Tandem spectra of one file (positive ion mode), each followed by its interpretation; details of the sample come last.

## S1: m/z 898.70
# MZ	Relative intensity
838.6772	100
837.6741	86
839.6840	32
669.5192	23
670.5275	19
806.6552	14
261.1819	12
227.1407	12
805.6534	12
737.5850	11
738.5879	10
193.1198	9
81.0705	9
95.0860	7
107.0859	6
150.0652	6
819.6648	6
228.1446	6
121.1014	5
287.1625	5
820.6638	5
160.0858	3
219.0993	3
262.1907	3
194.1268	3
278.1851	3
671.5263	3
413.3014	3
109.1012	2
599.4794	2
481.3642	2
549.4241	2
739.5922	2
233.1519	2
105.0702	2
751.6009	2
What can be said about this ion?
Best ion formula, uncertain: C57H94NaO6+. The selected precursor is its M+1 isotope peak. Retention 10.0 min.

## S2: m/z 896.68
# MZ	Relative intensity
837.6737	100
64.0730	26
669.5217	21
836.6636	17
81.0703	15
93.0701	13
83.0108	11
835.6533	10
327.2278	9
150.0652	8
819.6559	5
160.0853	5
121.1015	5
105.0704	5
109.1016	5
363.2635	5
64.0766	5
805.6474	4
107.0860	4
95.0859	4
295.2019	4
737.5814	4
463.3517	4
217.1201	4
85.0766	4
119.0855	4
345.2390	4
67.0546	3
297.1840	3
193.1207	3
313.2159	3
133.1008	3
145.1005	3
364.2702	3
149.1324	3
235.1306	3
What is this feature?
By mass alone: 105.0704 C8H9+, 93.0701 C7H9+, 81.0703 C6H9+. No confident formula. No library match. Retention 10.1 min.

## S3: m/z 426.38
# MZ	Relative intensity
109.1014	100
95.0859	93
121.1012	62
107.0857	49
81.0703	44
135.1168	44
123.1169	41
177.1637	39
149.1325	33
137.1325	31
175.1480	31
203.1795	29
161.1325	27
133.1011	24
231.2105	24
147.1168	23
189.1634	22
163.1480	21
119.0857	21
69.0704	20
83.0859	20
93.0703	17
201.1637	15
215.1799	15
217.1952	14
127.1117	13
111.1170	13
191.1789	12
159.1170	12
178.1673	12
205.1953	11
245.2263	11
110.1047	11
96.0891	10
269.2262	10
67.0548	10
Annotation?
By mass alone: 163.1480 C12H19+, 161.1325 C12H17+, 159.1170 C12H15+, 149.1325 C11H17+, 147.1168 C11H15+, 137.1325 C10H17+, 127.1117 C8H15O+, 123.1169 C9H15+, 119.0857 C9H11+, 111.1170 C8H15+, 109.1014 C8H13+, 107.0857 C8H11+, 95.0859 C7H11+, 93.0703 C7H9+, 83.0859 C6H11+, 81.0703 C6H9+, 69.0704 C5H9+, 67.0548 C5H7+. No confident formula. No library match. Retention 10.0 min.

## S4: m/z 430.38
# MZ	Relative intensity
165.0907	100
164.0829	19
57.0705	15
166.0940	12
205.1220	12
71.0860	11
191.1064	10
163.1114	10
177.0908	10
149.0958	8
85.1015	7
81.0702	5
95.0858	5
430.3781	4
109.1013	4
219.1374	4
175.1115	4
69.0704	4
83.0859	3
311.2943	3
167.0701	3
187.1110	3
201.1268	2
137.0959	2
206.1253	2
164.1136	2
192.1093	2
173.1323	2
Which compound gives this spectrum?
By mass alone: 85.1015 C6H13+, 71.0860 C5H11+, 57.0705 C4H9+. No confident formula. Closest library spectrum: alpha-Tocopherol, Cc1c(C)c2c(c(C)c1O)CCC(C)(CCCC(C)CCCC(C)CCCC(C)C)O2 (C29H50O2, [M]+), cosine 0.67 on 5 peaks; too weak to name it. Retention 10.1 min.

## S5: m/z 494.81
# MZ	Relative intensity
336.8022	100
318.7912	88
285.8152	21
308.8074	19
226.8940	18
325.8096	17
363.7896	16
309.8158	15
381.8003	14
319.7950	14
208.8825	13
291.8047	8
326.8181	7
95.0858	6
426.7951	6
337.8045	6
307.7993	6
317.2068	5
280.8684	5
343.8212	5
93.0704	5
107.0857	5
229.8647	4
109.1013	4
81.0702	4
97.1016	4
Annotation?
Reads as inorganic or metal-containing ion. Retention 10.1 min.

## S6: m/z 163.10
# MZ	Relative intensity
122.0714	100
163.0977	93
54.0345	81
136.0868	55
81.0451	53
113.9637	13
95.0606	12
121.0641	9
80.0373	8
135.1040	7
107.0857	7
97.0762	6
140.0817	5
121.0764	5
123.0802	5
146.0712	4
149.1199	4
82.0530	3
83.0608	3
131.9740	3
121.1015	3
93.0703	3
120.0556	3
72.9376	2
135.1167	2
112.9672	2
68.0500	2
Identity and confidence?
By mass alone: 107.0857 C8H11+, 95.0606 C5H7N2+, 81.0451 C4H5N2+. No confident formula. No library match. Retention 10.1 min.

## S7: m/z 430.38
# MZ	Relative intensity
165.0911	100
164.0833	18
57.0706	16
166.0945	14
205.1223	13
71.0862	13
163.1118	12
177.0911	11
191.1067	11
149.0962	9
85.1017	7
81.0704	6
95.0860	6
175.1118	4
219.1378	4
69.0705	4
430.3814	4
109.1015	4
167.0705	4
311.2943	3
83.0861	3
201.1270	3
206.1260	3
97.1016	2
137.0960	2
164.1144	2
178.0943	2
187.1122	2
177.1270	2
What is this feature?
By mass alone: 163.1118 C11H15O+, 149.0962 C10H13O+, 95.0860 C7H11+, 85.1017 C6H13+, 81.0704 C6H9+, 71.0862 C5H11+. No confident formula. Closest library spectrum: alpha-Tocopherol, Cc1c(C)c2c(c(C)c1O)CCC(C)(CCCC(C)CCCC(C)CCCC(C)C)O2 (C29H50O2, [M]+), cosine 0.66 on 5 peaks; too weak to name it. Retention 10.1 min.

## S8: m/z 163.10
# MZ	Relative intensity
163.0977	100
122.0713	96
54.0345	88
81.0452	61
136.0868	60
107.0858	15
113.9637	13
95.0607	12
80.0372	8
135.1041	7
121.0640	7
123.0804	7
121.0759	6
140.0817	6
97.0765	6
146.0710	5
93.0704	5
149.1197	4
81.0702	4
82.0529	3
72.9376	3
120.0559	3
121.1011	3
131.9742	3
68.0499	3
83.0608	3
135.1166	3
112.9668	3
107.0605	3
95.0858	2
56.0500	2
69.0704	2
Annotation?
By mass alone: 123.0804 C8H11O+, 107.0858 C8H11+, 95.0607 C5H7N2+, 81.0452 C4H5N2+. No confident formula. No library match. Retention 10.0 min.

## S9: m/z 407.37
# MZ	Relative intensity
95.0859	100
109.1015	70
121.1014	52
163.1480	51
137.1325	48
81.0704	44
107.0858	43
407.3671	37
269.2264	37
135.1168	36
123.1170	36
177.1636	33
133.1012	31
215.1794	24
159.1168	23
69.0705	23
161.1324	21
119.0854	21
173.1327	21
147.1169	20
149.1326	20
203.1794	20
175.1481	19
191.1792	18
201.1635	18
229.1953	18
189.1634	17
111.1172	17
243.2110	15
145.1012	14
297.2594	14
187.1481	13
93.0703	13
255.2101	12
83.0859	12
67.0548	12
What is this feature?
By mass alone: 173.1327 C13H17+, 163.1480 C12H19+, 161.1324 C12H17+, 159.1168 C12H15+, 149.1326 C11H17+, 147.1169 C11H15+, 145.1012 C11H13+, 137.1325 C10H17+, 123.1170 C9H15+, 119.0854 C9H11+, 111.1172 C8H15+, 109.1015 C8H13+, 107.0858 C8H11+, 95.0859 C7H11+, 93.0703 C7H9+, 83.0859 C6H11+, 81.0704 C6H9+, 69.0705 C5H9+, 67.0548 C5H7+. No confident formula. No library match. Retention 10.0 min.

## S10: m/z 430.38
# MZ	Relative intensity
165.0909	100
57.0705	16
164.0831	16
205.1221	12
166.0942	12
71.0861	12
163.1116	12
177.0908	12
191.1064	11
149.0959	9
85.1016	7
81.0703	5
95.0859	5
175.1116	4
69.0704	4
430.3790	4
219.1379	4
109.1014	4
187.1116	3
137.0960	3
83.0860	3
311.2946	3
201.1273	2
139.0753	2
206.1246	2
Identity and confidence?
By mass alone: 163.1116 C11H15O+, 149.0959 C10H13O+, 85.1016 C6H13+, 81.0703 C6H9+, 71.0861 C5H11+. No confident formula. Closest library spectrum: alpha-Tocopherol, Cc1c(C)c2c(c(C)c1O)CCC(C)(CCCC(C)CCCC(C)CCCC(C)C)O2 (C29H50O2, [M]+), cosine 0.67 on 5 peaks; too weak to name it. Retention 10.0 min.

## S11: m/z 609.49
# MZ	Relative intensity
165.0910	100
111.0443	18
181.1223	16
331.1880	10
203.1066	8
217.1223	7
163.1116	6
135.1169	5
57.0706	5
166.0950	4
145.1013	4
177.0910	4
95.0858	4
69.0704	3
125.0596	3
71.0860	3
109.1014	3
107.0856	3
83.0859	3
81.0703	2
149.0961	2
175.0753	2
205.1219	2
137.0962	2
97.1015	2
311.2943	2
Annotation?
By mass alone: 163.1116 C11H15O+, 111.0443 C6H7O2+. No confident formula. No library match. Retention 10.0 min.

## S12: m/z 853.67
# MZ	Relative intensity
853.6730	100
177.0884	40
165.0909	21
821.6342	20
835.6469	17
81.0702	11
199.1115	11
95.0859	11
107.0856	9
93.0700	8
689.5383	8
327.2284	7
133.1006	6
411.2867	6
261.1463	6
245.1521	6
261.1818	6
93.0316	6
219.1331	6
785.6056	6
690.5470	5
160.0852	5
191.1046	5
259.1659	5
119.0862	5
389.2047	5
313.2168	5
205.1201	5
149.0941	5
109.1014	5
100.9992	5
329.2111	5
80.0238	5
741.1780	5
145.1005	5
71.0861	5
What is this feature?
By mass alone: 119.0862 C9H11+, 109.1014 C8H13+, 107.0856 C8H11+, 95.0859 C7H11+, 93.0700 C7H9+, 81.0702 C6H9+, 71.0861 C5H11+. No confident formula. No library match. Retention 10.1 min.

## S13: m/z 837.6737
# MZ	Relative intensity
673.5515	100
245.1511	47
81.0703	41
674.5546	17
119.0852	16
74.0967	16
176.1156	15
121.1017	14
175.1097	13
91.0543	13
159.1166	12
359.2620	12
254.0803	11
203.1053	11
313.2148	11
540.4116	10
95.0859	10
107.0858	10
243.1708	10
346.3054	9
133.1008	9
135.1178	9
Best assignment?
By mass alone: 159.1166 C12H15+, 119.0852 C9H11+, 107.0858 C8H11+, 95.0859 C7H11+, 91.0543 C7H7+, 81.0703 C6H9+, 74.0967 C4H12N+. No confident formula. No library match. Retention 10.0 min.

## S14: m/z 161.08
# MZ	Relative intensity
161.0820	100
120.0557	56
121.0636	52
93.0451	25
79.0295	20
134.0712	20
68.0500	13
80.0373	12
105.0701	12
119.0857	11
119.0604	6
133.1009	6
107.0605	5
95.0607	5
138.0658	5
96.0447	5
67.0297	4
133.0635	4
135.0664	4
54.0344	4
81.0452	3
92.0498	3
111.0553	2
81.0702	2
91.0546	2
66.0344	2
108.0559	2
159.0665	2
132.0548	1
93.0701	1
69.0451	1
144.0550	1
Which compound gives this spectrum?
By mass alone: 107.0605 C6H7N2+, 96.0447 C5H6NO+, 95.0607 C5H7N2+, 93.0451 C5H5N2+, 92.0498 C6H6N+, 81.0452 C4H5N2+, 79.0295 C4H3N2+, 68.0500 C4H6N+, 67.0297 C3H3N2+, 54.0344 C3H4N+. No confident formula. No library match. Retention 10.1 min.

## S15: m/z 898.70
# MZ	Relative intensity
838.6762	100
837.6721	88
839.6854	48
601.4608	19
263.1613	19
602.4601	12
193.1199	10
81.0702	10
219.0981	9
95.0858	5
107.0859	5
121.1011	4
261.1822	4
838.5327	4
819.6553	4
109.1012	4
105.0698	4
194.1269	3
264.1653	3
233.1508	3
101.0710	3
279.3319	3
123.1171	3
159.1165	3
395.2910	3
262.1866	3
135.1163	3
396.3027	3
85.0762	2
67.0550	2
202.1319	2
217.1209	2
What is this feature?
Best ion formula, uncertain: C57H94NaO6+. The selected precursor is its M+1 isotope peak. Retention 10.1 min.

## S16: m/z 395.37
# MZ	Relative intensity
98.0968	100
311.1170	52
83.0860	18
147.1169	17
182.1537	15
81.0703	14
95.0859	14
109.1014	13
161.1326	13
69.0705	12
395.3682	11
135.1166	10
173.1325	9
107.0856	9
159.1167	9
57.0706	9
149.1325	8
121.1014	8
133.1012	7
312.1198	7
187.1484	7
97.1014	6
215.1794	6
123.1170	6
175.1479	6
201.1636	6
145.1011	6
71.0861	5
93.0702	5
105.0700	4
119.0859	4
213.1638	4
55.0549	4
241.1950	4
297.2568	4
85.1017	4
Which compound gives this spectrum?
By mass alone: 173.1325 C13H17+, 161.1326 C12H17+, 159.1167 C12H15+, 149.1325 C11H17+, 147.1169 C11H15+, 145.1011 C11H13+, 123.1170 C9H15+, 109.1014 C8H13+, 107.0856 C8H11+, 98.0968 C6H12N+, 97.1014 C7H13+, 95.0859 C7H11+, 83.0860 C6H11+, 81.0703 C6H9+, 69.0705 C5H9+. No confident formula. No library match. Retention 10.0 min.

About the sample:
Organism or sample type: Euphorbiaceae
MS platform: Q-Exactive Plus
Study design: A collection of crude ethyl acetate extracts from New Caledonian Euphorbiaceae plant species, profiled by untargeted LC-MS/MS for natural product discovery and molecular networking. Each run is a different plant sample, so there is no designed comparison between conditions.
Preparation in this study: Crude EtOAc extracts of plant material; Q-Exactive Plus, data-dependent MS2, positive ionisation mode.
Extract: ethyl acetate
Setting: New Caledonia
Material: plant crude extract
Method: Q-Exactive Plus, ddMS2, positive mode
Project: New Caledonian Euphorbiaceae part1
Repository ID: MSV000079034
